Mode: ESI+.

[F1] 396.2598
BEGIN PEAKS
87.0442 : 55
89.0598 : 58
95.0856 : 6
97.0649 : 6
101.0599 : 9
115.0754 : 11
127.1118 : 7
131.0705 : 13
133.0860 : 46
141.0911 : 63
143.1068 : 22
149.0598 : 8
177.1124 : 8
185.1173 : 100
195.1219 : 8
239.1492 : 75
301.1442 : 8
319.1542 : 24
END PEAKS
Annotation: Ion formula probably C18H38NO8+. (p = 0.88). RT = 394 s.
Peaks:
  239.1492: C10H23O6+
  195.1219: C8H19O5+
  185.1173: C10H17O3+
  177.1124: C8H17O4+
  149.0598: C9H9O2+
  143.1068: C8H15O2+
  141.0911: C8H13O2+
  131.0705: C6H11O3+
  127.1118: C8H15O+
  115.0754: C6H11O2+
  101.0599: C5H9O2+
  97.0649: C6H9O+
  95.0856: C7H11+
  89.0598: C4H9O2+
  87.0442: C4H7O2+

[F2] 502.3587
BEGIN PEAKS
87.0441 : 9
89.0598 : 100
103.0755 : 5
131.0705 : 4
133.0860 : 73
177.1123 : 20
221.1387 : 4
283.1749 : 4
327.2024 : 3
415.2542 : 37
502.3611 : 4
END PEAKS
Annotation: Likely formula C23H48O10 ([M+NH4]+, ion C23H52NO10+). Class: Organooxygen compounds. (p = 0.88). RT = 398 s.
Candidates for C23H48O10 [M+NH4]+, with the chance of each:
  CC(CO)OCC(C)OCC(C)OCC(C)OCC(C)OCCOCCOCCOCCO (in silico), p=9%
  CC(O)COC(C)COC(C)COC(C)COC(C)COCCOCCOCCOCCO (in silico), p=8%
  none of these, p=83%
Peaks:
  502.3611: C23H52NO10+ precursor
  415.2542: C18H39O10+ (C5H13N lost)
  221.1387: C10H21O5+
  177.1123: C8H17O4+
  103.0755: C5H11O2+
  89.0598: C4H9O2+
  87.0441: C4H7O2+

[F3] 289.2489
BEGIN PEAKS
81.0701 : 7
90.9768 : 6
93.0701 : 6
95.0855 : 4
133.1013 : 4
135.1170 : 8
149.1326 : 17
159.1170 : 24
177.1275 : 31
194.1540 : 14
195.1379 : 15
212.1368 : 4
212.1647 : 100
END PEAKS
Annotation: By mass alone: 81.0701 C6H9+. Ranked ion formulas (unconfirmed): C15H33N2O3+, score 0.16. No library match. RT = 399 s

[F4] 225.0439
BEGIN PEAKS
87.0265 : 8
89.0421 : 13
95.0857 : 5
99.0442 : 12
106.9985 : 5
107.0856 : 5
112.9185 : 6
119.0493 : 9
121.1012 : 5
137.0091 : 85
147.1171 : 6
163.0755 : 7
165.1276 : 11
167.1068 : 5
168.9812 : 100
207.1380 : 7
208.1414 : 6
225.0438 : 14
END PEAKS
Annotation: Mass differences fit C4H8 to 168.9812. By mass alone: 99.0442 C5H7O2+. Ranked ion formulas (unconfirmed): C8H9N4O2S+, score 0.42. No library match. RT = 400 s

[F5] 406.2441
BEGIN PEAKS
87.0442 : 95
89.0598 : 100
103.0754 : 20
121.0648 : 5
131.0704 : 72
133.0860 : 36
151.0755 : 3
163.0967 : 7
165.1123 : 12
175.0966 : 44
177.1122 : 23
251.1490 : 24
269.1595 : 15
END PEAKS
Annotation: Ion formula probably C19H36NO8+. (p = 0.69). RT = 400 s.
Peaks:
  269.1595: C11H25O7+
  251.1490: C11H23O6+
  177.1122: C8H17O4+
  175.0966: C8H15O4+
  165.1123: C7H17O4+
  163.0967: C7H15O4+
  131.0704: C6H11O3+
  121.0648: C8H9O+
  103.0754: C5H11O2+
  89.0598: C4H9O2+
  87.0442: C4H7O2+

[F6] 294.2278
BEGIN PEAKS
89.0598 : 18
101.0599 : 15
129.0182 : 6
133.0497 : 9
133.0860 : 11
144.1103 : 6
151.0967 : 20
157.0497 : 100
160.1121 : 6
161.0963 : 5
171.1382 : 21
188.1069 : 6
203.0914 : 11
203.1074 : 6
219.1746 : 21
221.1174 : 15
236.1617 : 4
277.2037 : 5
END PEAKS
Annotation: By mass alone: 151.0967 C6H15O4+, 89.0598 C4H9O2+. No formula scored well. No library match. RT = 403 s

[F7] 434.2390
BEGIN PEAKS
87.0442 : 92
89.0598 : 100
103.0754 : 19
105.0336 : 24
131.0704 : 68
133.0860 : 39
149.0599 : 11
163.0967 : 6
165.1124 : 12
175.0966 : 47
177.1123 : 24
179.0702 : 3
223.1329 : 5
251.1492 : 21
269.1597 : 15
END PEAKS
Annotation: Ion formula probably C20H36NO9+. (p = 0.63). RT = 404 s.
Peaks:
  269.1597: C11H25O7+
  251.1492: C11H23O6+
  223.1329: C13H19O3+
  177.1123: C8H17O4+
  175.0966: C8H15O4+
  165.1124: C7H17O4+
  163.0967: C7H15O4+
  149.0599: C9H9O2+
  131.0704: C6H11O3+
  105.0336: C7H5O+
  103.0754: C5H11O2+
  89.0598: C4H9O2+
  87.0442: C4H7O2+

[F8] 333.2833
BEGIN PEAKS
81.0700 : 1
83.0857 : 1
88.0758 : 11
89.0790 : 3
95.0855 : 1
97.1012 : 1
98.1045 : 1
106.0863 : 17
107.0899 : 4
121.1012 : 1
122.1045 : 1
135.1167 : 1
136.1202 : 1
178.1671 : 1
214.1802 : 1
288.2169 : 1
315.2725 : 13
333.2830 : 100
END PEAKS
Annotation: Likely formula C18H37NO4 ([M+H]+, ion C18H38NO4+). Class: Fatty Acyls. The selected precursor is its M+1 isotope peak. (p = 0.92). RT = 405 s

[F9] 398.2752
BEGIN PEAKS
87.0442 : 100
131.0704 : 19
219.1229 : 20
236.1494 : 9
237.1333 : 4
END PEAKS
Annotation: Ion formula probably C18H40NO8+. (p = 0.62). RT = 405 s.
Peaks:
  236.1494: C10H22NO5+
  131.0704: C6H11O3+
  87.0442: C4H7O2+

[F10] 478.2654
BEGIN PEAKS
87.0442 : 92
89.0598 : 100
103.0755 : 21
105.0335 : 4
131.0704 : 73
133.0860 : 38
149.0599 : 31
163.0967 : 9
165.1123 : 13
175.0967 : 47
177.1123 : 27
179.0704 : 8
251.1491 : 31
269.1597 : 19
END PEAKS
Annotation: Ranked ion formulas (unconfirmed): C22H40NO10+, score 0.82. Top candidate: [M+NH4]+ of C22H36O10. If C22H40NO10+: peaks explained: 269.1597 C11H25O7+, 251.1491 C11H23O6+, 179.0704 C10H11O3+, 177.1123 C8H17O4+, 175.0967 C8H15O4+, 165.1123 C7H17O4+, 163.0967 C7H15O4+, 149.0599 C9H9O2+, 131.0704 C6H11O3+, 103.0755 C5H11O2+, 89.0598 C4H9O2+, 87.0442 C4H7O2+. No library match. RT = 407 s

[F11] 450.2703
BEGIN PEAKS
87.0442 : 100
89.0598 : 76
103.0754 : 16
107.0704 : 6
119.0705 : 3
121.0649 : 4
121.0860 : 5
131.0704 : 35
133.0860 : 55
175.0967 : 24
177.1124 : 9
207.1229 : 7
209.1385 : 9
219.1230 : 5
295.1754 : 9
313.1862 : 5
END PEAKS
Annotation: Ion formula probably C21H40NO9+. (p = 0.78). RT = 408 s.
Peaks:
  313.1862: C13H29O8+
  295.1754: C13H27O7+
  219.1230: C10H19O5+
  209.1385: C9H21O5+
  207.1229: C9H19O5+
  177.1124: C8H17O4+
  175.0967: C8H15O4+
  131.0704: C6H11O3+
  121.0860: C5H13O3+
  107.0704: C4H11O3+
  103.0754: C5H11O2+
  89.0598: C4H9O2+
  87.0442: C4H7O2+

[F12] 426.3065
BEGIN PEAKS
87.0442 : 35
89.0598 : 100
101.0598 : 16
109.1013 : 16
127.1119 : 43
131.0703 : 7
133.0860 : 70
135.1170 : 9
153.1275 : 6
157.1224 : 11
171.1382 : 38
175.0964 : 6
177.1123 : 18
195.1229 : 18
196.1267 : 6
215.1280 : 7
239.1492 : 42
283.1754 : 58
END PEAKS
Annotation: Ion formula probably C20H44NO8+. (p = 0.56). RT = 408 s.
Peaks:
  283.1754: C12H27O7+
  239.1492: C10H23O6+
  215.1280: C11H19O4+
  195.1229: C8H19O5+
  177.1123: C8H17O4+
  175.0964: C8H15O4+
  171.1382: C10H19O2+
  157.1224: C9H17O2+
  153.1275: C10H17O+
  135.1170: C10H15+
  131.0703: C6H11O3+
  127.1119: C8H15O+
  109.1013: C8H13+
  101.0598: C5H9O2+
  89.0598: C4H9O2+
  87.0442: C4H7O2+

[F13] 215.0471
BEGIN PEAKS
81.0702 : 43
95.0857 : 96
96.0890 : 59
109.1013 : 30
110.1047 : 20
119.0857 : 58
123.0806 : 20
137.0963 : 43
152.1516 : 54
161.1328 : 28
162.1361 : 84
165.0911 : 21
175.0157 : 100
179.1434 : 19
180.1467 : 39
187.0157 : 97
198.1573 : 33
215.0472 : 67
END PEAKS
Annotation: Ion formula probably C9H12O4P+. This spectrum alone may not be enough to confirm it. RT = 410 s

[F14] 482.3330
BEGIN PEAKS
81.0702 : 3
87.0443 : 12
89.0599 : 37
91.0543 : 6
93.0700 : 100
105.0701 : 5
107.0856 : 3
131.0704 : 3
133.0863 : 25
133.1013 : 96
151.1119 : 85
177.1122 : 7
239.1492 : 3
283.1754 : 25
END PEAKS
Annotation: Ion formula probably C23H48NO9+. This spectrum alone may not be enough to confirm it. (p = 0.52). RT = 410 s.
Peaks:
  283.1754: C12H27O7+
  177.1122: C8H17O4+
  151.1119: C10H15O+
  105.0701: C8H9+
  93.0700: C7H9+
  91.0543: C7H7+
  89.0599: C4H9O2+
  87.0443: C4H7O2+

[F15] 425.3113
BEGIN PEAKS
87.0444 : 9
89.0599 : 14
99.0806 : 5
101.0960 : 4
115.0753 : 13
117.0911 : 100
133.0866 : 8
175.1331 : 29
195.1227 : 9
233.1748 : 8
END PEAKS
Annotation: Tentatively PPG (7), CC(O)COC(C)COC(C)COC(C)COC(C)COC(C)COC(C)CO (C21H44O8, [M+H]+). Class: Organooxygen compounds. (p = 0.66). RT = 414 s.
Candidates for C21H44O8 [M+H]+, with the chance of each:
  PPG (7), CC(O)COC(C)COC(C)COC(C)COC(C)COC(C)COC(C)CO, p=66%
  CC(O)COCC(C)OCC(C)OCC(C)OCC(C)OCC(C)OCC(C)O, p=7%
  OCCCOCCCOCCCOCCCOCCCOCCCOCCCO, p=6%
  none of these, p=21%
Peaks:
  233.1748: C12H25O4+
  195.1227: C8H19O5+
  175.1331: C9H19O3+
  117.0911: C6H13O2+
  115.0753: C6H11O2+
  99.0806: C6H11O+
  89.0599: C4H9O2+
  87.0444: C4H7O2+

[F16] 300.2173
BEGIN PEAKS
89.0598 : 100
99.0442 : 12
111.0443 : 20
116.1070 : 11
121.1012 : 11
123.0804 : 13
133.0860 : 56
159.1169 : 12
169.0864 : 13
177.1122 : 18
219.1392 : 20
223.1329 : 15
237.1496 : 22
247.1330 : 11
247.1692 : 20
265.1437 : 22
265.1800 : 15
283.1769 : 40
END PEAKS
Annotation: Ion formula probably C16H30NO4+. (p = 0.74). RT = 415 s.
Peaks:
  265.1800: C16H25O3+ (H2O + NH3 lost)
  247.1692: C16H23O2+ (2 H2O + NH3 lost)
  237.1496: C14H21O3+ (C2H9NO lost)
  223.1329: C13H19O3+ (C3H11NO lost)
  169.0864: C9H13O3+
  159.1169: C12H15+
  123.0804: C8H11O+
  121.1012: C9H13+
  116.1070: C6H14NO+
  111.0443: C6H7O2+
  99.0442: C5H7O2+

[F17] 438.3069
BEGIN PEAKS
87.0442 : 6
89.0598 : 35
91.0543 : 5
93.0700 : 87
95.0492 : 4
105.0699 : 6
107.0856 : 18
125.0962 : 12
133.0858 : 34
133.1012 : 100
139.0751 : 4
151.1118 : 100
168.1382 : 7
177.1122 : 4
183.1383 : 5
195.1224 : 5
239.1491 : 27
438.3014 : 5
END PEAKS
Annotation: Ion formula probably C21H44NO8+. This ion alone may not settle the call. (p = 0.68). RT = 415 s.
Peaks:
  438.3014: C21H44NO8+ precursor
  239.1491: C10H23O6+
  195.1224: C8H19O5+
  183.1383: C11H19O2+
  177.1122: C8H17O4+
  168.1382: C10H18NO+
  151.1118: C10H15O+
  125.0962: C8H13O+
  107.0856: C8H11+
  105.0699: C8H9+
  93.0700: C7H9+
  91.0543: C7H7+
  89.0598: C4H9O2+
  87.0442: C4H7O2+

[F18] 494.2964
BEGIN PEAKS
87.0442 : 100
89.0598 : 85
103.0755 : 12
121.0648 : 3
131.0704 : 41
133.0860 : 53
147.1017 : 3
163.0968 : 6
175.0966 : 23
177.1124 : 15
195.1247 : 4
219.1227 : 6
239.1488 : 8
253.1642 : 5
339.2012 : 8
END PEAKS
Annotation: Ion formula probably C23H44NO10+. (p = 0.82). RT = 416 s.
Peaks:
  339.2012: C15H31O8+
  253.1642: C11H25O6+
  239.1488: C10H23O6+
  219.1227: C10H19O5+
  177.1124: C8H17O4+
  175.0966: C8H15O4+
  163.0968: C7H15O4+
  131.0704: C6H11O3+
  103.0755: C5H11O2+
  89.0598: C4H9O2+
  87.0442: C4H7O2+

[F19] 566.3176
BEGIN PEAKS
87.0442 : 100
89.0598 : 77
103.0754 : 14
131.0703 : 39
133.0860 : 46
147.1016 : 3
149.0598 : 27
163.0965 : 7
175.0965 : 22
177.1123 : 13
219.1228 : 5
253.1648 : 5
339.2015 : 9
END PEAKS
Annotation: Ion formula probably C26H48NO12+. (p = 0.84). RT = 417 s.
Peaks:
  339.2015: C15H31O8+
  253.1648: C11H25O6+
  219.1228: C10H19O5+
  177.1123: C8H17O4+
  175.0965: C8H15O4+
  163.0965: C7H15O4+
  149.0598: C9H9O2+
  131.0703: C6H11O3+
  103.0754: C5H11O2+
  89.0598: C4H9O2+
  87.0442: C4H7O2+

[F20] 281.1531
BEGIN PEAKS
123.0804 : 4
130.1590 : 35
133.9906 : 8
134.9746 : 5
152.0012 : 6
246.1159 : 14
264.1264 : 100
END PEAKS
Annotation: Ion formula probably C11H25N2O4S+. (p = 0.82). RT = 417 s.
Peaks:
  264.1264: C11H22NO4S+ (NH3 lost)
  246.1159: C11H20NO3S+ (H2O + NH3 lost)
  152.0012: C3H6NO4S+
  134.9746: C3H3O4S+
  133.9906: C3H4NO3S+
  130.1590: C8H20N+
  123.0804: C8H11O+

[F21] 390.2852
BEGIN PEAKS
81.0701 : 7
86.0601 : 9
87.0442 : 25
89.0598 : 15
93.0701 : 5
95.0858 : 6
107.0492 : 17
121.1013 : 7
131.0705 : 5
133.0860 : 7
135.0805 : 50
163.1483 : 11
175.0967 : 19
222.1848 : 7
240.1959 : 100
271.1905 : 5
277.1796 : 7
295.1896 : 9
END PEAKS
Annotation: Ion formula probably C20H40NO6+. (p = 0.54). RT = 418 s.
Peaks:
  277.1796: C17H25O3+
  271.1905: C15H27O4+
  240.1959: C14H26NO2+
  175.0967: C8H15O4+
  163.1483: C12H19+
  135.0805: C9H11O+
  131.0705: C6H11O3+
  121.1013: C9H13+
  107.0492: C7H7O+
  95.0858: C7H11+
  93.0701: C7H9+
  89.0598: C4H9O2+
  87.0442: C4H7O2+
  86.0601: C4H8NO+
  81.0701: C6H9+

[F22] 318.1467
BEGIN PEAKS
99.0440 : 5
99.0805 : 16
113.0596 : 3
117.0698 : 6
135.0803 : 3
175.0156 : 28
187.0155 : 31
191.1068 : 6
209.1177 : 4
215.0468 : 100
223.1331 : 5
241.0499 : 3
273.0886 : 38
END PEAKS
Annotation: Mass differences fit C2H7N to 273.0886. Ranked ion formulas (unconfirmed): C14H25NO5P+, score 0.66. Top candidate: [M+H]+ of C14H24NO5P. If C14H25NO5P+: fragments: 273.0886 C12H18O5P+, 215.0468 C9H12O4P+, 191.1068 C12H15O2+, 187.0155 C7H8O4P+, 175.0156 C6H8O4P+, 117.0698 C9H9+, 99.0805 C6H11O+, 99.0440 C5H7O2+. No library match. RT = 418 s

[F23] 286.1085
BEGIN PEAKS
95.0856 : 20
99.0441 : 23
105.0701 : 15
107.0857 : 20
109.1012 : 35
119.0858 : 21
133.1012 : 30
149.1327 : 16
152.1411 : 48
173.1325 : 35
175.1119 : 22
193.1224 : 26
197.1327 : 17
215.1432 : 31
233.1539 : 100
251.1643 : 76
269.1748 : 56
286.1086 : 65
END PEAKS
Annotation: Ion formula probably C11H21NNaO4S+. This ion alone may not settle the call. RT = 419 s

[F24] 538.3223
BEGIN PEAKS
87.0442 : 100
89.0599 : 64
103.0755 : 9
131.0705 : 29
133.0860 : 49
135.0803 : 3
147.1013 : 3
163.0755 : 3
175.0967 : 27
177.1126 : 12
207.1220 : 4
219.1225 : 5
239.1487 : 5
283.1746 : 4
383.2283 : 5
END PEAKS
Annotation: Ion formula probably C25H48NO11+. (p = 0.89). RT = 421 s.
Peaks:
  383.2283: C17H35O9+
  239.1487: C10H23O6+
  219.1225: C10H19O5+
  177.1126: C8H17O4+
  175.0967: C8H15O4+
  131.0705: C6H11O3+
  103.0755: C5H11O2+
  89.0599: C4H9O2+
  87.0442: C4H7O2+

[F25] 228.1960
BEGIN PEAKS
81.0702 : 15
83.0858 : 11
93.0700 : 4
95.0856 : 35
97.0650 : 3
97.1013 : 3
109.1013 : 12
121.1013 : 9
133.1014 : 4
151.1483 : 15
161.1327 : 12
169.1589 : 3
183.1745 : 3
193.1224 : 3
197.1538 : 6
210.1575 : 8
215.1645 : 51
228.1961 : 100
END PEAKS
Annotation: Ion formula C13H26NO2+; adduct and structure open. (p = 0.98). RT = 422 s.
Peaks:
  228.1961: C13H26NO2+ precursor
  197.1538: C12H21O2+ (CH5N lost)
  183.1745: C12H23O+ (CH3NO lost)
  169.1589: C11H21O+ (C2H5NO lost)
  161.1327: C12H17+ (CH9NO2 lost)
  151.1483: C11H19+ (C2H7NO2 lost)
  121.1013: C9H13+
  109.1013: C8H13+
  97.1013: C7H13+
  97.0650: C6H9O+
  95.0856: C7H11+
  93.0700: C7H9+
  83.0858: C6H11+
  81.0702: C6H9+

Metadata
Source given for the study: Ocean Environmental Samples
Instrument: Q Exactive
Run details: method: Q Exactive LC-MS
Dataset: 220420 PlumesBlooms EnvMetabOrbi
MassIVE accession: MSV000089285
